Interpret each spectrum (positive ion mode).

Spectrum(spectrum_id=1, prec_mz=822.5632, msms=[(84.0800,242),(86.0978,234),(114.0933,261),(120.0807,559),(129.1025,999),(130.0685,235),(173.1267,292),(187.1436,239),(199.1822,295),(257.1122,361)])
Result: Low-mass fragments fit 86.0978 C5H12N+, 84.0800 C5H10N+. Often a marker: 86.0978 (leucine or isoleucine immonium), 84.0800 (lysine or pipecolate immonium); isomers are possible. Formula: undetermined. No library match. Observed at 277 s.

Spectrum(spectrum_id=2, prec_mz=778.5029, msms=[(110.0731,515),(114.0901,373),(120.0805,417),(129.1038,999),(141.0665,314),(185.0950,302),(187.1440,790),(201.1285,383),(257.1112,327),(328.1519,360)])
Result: Low-mass fragments fit 129.1038 C6H13N2O+. Formula: undetermined. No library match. Observed at 278 s.

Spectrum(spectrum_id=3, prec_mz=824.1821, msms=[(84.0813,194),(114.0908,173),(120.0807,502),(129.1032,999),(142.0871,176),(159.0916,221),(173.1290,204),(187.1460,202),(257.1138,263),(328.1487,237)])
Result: Low-mass fragments fit 84.0813 C5H10N+. Often a marker: 84.0813 (lysine or pipecolate immonium); isomers are possible. Formula: undetermined. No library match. Observed at 280 s.

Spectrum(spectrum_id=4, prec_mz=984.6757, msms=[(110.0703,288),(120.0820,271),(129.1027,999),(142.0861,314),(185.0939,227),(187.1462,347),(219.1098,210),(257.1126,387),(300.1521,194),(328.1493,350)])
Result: Formula: undetermined. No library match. Observed at 282 s.

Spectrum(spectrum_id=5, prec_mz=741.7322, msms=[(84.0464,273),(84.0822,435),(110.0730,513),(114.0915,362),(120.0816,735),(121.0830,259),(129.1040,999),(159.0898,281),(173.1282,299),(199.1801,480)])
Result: Low-mass fragments fit 129.1040 C6H13N2O+, 120.0816 C8H10N+, 84.0822 C5H10N+. Often a marker: 120.0816 (phenylalanine immonium), 84.0822 (lysine or pipecolate immonium); isomers are possible. Formula: undetermined. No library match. Observed at 284 s.

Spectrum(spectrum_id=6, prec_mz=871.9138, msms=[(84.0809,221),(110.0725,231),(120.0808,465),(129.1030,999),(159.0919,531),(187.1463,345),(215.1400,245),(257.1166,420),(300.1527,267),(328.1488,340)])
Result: Low-mass fragments fit 84.0809 C5H10N+. Often a marker: 84.0809 (lysine or pipecolate immonium); isomers are possible. Formula: undetermined. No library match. Observed at 286 s.

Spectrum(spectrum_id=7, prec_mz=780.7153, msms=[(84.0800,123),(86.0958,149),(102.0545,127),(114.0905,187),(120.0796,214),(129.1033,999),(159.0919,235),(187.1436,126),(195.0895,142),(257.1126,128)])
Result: Low-mass fragments fit 102.0545 C4H8NO2+, 86.0958 C5H12N+, 84.0800 C5H10N+. Formula: undetermined. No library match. Observed at 286 s.

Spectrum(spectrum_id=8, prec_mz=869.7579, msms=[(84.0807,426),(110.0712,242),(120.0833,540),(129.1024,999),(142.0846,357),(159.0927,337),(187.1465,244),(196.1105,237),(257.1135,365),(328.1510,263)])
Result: Low-mass fragments fit 84.0807 C5H10N+. Often a marker: 84.0807 (lysine or pipecolate immonium); isomers are possible. Formula: undetermined. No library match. Observed at 289 s.

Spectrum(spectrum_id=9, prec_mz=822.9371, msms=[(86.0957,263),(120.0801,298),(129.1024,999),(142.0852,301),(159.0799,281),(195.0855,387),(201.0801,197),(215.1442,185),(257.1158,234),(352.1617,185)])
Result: Low-mass fragments fit 86.0957 C5H12N+. Often a marker: 86.0957 (leucine or isoleucine immonium); isomers are possible. Formula: undetermined. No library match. Observed at 292 s.

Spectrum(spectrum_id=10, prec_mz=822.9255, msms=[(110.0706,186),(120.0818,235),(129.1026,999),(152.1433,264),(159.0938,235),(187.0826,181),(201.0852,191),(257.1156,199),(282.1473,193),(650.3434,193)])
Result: Low-mass fragments fit 120.0818 C8H10N+. Often a marker: 120.0818 (phenylalanine immonium); isomers are possible. Formula: undetermined. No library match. Observed at 293 s.

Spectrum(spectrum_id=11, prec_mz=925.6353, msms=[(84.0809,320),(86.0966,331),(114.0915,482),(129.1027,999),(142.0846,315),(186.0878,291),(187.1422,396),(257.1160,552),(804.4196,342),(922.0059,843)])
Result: Low-mass fragments fit 86.0966 C5H12N+, 84.0809 C5H10N+. Often a marker: 86.0966 (leucine or isoleucine immonium), 84.0809 (lysine or pipecolate immonium); isomers are possible. Formula: undetermined. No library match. Observed at 294 s.

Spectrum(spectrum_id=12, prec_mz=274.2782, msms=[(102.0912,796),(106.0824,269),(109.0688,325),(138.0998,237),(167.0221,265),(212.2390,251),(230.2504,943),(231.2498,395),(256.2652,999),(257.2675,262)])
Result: Formula: undetermined. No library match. Observed at 319 s.

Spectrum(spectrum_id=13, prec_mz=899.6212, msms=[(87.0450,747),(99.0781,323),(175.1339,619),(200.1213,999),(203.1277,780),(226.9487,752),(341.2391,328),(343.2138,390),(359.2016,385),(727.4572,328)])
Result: Low-mass fragments fit 87.0450 C4H7O2+. Formula: undetermined. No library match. Observed at 642 s.

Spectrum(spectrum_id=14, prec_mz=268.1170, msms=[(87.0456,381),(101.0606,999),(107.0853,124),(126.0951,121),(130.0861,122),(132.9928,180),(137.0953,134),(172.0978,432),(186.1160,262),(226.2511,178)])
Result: Low-mass fragments fit 87.0456 C4H7O2+. Formula candidates: C13H18NO5+ (57% of fragment height). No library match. Observed at 793 s.

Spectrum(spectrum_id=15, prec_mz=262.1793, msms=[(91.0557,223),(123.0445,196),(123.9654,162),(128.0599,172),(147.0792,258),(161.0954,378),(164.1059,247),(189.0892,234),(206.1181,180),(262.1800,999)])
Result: Losses from the precursor: C4H8 to 206.1181. Tentative composition C16H24NO2+. Observed at 842 s.

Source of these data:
Mass spectrometer: maXis
Sample: run type: blank; method: RPLC positive mode, maXis impact HD
Study: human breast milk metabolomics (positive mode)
